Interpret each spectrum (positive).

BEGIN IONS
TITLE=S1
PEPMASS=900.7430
311.2379 2 C22H31O+
385.2738 6 C25H37O3+
481.4411 2 C34H57O+
555.4759 34 C37H63O3+
865.7087 5 C59H93O4+
883.7155 20 C59H95O5+
900.7467 100 precursor
END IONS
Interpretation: Best ion formula, uncertain: C59H98NO5+. Elutes at 9.5 min.

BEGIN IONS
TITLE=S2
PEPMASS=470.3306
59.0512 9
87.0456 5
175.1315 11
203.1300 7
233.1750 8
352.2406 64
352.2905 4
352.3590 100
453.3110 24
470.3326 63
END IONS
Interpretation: Formula candidates: C26H48NO4S+ (62% of fragment height). Elutes at 9.6 min.

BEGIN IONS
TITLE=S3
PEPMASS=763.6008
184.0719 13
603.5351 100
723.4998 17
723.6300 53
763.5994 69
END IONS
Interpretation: Best ion formula, uncertain: C44H84NaO8+. Another ion of the same compound would help confirm this. Elutes at 9.6 min.

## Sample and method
Method: QTOF positive mode
Run type: pooled QC
Data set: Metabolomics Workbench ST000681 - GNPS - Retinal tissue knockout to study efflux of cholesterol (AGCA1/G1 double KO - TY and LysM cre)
